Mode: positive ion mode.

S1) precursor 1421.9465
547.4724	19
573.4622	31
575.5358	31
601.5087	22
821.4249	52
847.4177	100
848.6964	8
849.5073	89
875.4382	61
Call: Tentative composition C77H140NaO17P2+. Another ion of the same compound would help confirm this. Some main peaks are unassigned, so the spectrum may be mixed. tR 1484 s.

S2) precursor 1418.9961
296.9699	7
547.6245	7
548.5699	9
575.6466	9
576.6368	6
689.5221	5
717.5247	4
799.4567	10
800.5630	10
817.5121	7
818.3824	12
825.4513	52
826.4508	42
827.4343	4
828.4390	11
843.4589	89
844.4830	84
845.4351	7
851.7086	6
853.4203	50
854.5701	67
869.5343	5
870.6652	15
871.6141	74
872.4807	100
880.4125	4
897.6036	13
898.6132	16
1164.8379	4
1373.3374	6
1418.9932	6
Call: Tentative composition C77H144NO17P2+. The selected precursor is its M+2 isotope peak. tR 1487 s.

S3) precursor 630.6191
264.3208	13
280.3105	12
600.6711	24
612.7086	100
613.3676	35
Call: Reads as inorganic or metal-containing ion. tR 1485 s.

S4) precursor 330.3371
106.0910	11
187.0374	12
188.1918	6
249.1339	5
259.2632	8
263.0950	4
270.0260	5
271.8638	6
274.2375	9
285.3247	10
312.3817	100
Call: Tentative composition C20H44NO2+. Some main peaks are unassigned, so the spectrum may be mixed. tR 1482 s.

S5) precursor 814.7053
93.1181	4
100.9808	4
108.1168	4
174.0114	4
177.8120	4
184.0736	100	C5H15NO4P+
243.2952	4
264.2696	20	C18H34N+
265.2737	23
422.0381	4
442.0903	4
554.2287	7
648.5839	4
674.6376	4
796.5859	5
Call: A weak lead: CerP 48:1;O2, C48H96NO6P, [M+H]+. tR 1477 s.

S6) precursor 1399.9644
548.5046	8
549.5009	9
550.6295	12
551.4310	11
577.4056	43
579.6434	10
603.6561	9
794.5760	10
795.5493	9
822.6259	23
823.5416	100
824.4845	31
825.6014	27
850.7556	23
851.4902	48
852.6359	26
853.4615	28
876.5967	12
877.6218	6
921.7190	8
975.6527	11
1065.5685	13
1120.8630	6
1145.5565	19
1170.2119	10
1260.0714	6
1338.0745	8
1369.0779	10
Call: Tentative composition C77H141O17P2+. Another ion of the same compound would help confirm this. Some main peaks are unassigned, so the spectrum may be mixed. tR 1487 s.

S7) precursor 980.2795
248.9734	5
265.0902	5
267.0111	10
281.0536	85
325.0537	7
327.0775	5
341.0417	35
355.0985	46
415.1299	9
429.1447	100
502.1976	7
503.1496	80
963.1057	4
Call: Reads as siloxane background ion. A better scan would help confirm this. tR 1491 s.

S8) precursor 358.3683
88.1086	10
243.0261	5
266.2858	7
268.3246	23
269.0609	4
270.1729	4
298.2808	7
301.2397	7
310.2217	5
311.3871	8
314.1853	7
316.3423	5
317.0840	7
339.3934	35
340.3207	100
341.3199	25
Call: Tentative composition C22H48NO2+. Some main peaks are unassigned, so the spectrum may be mixed. tR 1492 s.

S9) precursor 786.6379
95.0856	6	C7H11+
97.1013	5	C7H13+
184.0736	21	C5H15NO4P+
294.3160	11	C20H40N+
313.2743	7	C19H37O3+
321.3156	5	C22H41O+
367.3211	9	C23H43O3+
392.2930	15	C20H43NO4P+
395.3524	100	C25H47O3+
423.3836	13	C27H51O3+
Call: A weak lead: PE O-40:2, C45H88NO7P, [M+H]+. tR 1493 s.

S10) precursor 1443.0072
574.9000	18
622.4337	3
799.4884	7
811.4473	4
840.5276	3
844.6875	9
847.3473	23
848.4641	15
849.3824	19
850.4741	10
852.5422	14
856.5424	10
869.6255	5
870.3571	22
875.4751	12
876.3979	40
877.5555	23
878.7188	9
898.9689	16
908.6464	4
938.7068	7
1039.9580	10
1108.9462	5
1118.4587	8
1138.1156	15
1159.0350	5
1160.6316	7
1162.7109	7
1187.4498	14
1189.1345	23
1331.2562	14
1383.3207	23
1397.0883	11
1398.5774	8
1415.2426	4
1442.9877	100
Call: Tentative composition C79H146NO17P2+. Some main peaks are unassigned, so the spectrum may be mixed. tR 1493 s.

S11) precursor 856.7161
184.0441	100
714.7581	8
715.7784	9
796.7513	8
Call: Tentative composition C50H99NO7P+. A better scan would help confirm this. tR 1495 s.

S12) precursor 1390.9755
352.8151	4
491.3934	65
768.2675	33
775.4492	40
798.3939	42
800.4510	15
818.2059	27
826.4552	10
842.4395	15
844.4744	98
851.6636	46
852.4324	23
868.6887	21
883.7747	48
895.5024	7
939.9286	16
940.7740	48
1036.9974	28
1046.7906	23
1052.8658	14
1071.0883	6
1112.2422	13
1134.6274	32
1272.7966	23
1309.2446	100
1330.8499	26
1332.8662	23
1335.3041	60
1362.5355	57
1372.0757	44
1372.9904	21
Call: Tentative composition C75H142NO17P2+. A better scan would help confirm this. tR 1489 s.

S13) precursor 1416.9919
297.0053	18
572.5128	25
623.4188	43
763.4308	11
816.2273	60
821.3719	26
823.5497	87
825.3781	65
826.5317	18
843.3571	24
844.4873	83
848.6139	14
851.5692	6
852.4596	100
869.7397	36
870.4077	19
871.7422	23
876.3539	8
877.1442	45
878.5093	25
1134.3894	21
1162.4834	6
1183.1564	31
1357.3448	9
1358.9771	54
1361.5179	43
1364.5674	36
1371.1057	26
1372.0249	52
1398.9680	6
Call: Tentative composition C77H144NO17P2+. A better scan would help confirm this. Some main peaks are unassigned, so the spectrum may be mixed. tR 1484 s.

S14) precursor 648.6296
99.8821	4
104.8893	4
107.0861	4	C8H11+
165.0576	4
178.8552	4
223.1656	4
250.2526	12	C17H32N+
262.2538	100	C18H32N+
264.2675	5
280.2648	25	C18H34NO+
314.6724	4
396.3815	4
471.4386	4
Call: Ion C42H82NO3+, likely [M+H]+ of C42H81NO3; structure open. A better scan would help confirm this. tR 1486 s.

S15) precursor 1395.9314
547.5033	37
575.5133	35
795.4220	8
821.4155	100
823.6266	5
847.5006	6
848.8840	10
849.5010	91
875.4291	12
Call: Tentative composition C75H138NaO17P2+. A better scan would help confirm this. Some main peaks are unassigned, so the spectrum may be mixed. tR 1482 s.

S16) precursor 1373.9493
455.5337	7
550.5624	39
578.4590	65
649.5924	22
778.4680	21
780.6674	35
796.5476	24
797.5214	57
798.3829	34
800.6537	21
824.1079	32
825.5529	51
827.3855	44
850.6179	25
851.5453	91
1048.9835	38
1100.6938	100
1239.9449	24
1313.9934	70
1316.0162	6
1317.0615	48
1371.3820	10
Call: Tentative composition C75H139O17P2+. Another ion of the same compound would help confirm this. tR 1483 s.

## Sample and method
Organism: Homo sapiens
MS platform: LTQ Orbitrap Velos
Sample metadata: treatment: viral protein NSP10 plasmid; material: cells; strain: HEK293T; time: 48 h
Data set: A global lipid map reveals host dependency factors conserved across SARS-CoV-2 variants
